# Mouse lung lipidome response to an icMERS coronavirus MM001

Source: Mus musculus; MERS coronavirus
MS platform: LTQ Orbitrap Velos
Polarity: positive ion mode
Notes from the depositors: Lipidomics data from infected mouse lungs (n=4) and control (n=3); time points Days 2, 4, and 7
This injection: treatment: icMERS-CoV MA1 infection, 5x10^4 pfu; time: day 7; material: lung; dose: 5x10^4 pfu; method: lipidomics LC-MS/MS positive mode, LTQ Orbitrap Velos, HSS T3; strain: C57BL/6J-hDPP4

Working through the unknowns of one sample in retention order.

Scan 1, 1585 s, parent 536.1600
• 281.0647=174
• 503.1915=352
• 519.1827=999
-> Likely siloxane background ion. This scan alone may not settle the call.

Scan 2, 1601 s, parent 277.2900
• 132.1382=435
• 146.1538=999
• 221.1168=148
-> No confident match or formula.

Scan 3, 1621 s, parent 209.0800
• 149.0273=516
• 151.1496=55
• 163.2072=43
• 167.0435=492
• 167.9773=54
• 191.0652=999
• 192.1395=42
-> Likely formula C11H12O4 ([M+H]+, ion C11H13O4+). Much of the strong signal is not assigned to this ion.

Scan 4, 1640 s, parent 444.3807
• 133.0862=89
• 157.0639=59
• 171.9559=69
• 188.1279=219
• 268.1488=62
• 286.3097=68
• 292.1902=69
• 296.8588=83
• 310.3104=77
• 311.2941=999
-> Candidate ion formulas, none certain: C29H50NO2+ (37% of fragment height); C24H50N3O4+ (58% of fragment height).

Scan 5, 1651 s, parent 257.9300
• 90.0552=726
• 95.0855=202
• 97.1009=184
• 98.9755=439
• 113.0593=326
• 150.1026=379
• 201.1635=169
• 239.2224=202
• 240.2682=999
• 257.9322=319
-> Not annotated.

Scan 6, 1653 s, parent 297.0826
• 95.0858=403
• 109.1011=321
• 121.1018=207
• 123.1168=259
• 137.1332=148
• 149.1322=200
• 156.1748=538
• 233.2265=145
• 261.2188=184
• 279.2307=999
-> By mass alone: 95.0858 C7H11+.

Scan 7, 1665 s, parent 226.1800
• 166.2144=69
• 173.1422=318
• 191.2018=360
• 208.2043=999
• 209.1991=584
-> Ion formula C13H24NO2+; adduct and structure open. This scan alone may not settle the call. Much of the strong signal is not assigned to this ion.

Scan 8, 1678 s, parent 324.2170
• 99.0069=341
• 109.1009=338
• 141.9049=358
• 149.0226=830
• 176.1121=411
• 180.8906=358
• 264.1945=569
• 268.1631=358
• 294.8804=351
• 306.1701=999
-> Tentative composition C18H30NO4+.
